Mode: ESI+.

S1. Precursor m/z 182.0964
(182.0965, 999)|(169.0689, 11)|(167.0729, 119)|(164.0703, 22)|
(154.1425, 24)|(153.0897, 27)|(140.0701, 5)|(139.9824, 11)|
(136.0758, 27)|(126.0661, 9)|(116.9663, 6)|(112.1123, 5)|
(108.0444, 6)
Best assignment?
C13H12N+; most likely C13H11N as [M+H]+. No structure assigned. Class: Indoles and derivatives. Retention 587 s.
Peaks: 167.0729: C12H9N+•; 182.0965: C13H12N+ precursor

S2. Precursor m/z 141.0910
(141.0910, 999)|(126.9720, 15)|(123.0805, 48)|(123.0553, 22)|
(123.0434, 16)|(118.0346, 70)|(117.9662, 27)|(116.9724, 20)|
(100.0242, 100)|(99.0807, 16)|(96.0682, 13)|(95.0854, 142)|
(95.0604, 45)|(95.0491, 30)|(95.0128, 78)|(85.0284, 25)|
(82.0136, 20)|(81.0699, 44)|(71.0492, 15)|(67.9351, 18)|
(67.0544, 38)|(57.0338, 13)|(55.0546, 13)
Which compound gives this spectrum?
Composition C8H13O2+; not identified further. This scan alone may not settle the call. Retention 577 s.

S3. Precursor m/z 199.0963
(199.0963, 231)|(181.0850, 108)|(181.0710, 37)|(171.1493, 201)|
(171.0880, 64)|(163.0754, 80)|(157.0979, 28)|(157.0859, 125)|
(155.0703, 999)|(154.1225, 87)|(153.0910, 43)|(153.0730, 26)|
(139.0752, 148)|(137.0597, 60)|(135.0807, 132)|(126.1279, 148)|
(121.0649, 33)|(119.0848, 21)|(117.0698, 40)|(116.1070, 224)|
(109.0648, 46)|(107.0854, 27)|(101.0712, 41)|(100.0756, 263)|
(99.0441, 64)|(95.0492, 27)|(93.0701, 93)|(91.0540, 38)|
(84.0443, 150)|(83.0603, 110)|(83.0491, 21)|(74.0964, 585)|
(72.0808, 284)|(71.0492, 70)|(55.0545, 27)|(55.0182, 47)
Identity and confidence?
Best ion formula, uncertain: C10H15O4+. This scan alone may not settle the call. Retention 584 s.

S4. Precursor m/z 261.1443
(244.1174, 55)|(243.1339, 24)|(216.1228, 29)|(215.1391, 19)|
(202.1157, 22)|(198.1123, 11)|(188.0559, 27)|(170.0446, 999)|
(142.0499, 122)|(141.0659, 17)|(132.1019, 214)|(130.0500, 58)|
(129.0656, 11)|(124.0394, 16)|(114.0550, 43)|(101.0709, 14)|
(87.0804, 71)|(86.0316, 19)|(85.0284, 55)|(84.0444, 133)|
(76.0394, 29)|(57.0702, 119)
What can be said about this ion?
Composition C11H21N2O5+; not identified further. Some main peaks are unassigned, so the spectrum may be mixed. Retention 578 s.

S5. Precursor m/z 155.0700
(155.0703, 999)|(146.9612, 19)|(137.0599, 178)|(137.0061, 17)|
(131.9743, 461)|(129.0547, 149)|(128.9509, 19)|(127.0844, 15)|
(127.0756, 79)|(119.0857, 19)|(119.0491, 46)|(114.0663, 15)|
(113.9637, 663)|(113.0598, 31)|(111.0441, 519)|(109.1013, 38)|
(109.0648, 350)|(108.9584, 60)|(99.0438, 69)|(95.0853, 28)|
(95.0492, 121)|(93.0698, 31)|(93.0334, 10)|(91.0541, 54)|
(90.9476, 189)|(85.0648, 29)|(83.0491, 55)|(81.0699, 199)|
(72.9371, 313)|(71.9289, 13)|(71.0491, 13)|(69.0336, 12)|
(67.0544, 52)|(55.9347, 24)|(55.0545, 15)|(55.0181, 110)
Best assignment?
Composition C8H11O3+; not identified further. Retention 586 s.
Peaks: 55.0181: C3H3O+ loss of C5H8O2; 67.0544: C5H7+ loss of C3H4O3; 81.0699: C6H9+ loss of C2H2O3; 83.0491: C5H7O+ loss of C3H4O2; 85.0648: C5H9O+ loss of C3H2O2; 91.0541: C7H7+ loss of CH2O2 + H2O; 93.0698: C7H9+ loss of CH2O3; 95.0492: C6H7O+ loss of C2H4O2; 99.0438: C5H7O2+ loss of C3H4O; 109.0648: C7H9O+ loss of CH2O2; 111.0441: C6H7O2+ loss of C2H4O; 113.0598: C6H9O2+ loss of C2H2O; 119.0491: C8H7O+ loss of 2 H2O; 127.0756: C7H11O2+ loss of CO; 129.0547: C6H9O3+ loss of C2H2; 137.0599: C8H9O2+ loss of H2O; 155.0703: C8H11O3+ precursor

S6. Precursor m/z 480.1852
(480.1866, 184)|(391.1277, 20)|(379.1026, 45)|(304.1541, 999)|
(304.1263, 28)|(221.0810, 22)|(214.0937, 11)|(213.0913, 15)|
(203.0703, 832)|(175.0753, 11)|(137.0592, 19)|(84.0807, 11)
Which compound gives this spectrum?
Precursor loses C6H8O6 to 304.1541. Formula: undetermined. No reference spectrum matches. Retention 576 s.

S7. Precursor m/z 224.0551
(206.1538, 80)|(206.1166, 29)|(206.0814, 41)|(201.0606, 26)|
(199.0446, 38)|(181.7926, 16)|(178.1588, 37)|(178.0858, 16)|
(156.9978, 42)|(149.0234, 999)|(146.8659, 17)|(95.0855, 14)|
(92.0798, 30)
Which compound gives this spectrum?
Best ion formula, uncertain: C10H10NO5+. Retention 575 s.
Peaks: 149.0234: C8H5O3+ loss of C2H5NO2

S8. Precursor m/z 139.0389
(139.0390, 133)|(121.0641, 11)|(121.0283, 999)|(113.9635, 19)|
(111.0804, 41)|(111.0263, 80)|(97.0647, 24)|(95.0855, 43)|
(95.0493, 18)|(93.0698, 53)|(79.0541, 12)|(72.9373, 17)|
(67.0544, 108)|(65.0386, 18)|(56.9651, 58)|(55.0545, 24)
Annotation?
C7H7O3+; most likely C7H6O3 as [M+H]+. No structure assigned. Retention 572 s.
Peaks: 67.0544: C5H7+ loss of C2O3; 121.0283: C7H5O2+ loss of H2O; 139.0390: C7H7O3+ precursor
Chance of each structure for C7H6O3 [M+H]+: 0.06 3-(furan-2-yl)prop-2-enoic acid, O=C(O)C=Cc1ccco1; 0.05 5-(2-oxopropylidene)furan-2-one, CC(=O)C=C1C=CC(=O)O1; 0.89 none of these

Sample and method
Sample origin: Homo sapiens
Preparation in this study: UHPLC-MS/MS on Vanquish with Q-Exactive Orbitrap, positive polarity, data-dependent MS2 with different intensity/exclusion settings (IE0, IE1, IE2); pooled reference materials.
Material: urine
Treatment: nonsmokers
Method: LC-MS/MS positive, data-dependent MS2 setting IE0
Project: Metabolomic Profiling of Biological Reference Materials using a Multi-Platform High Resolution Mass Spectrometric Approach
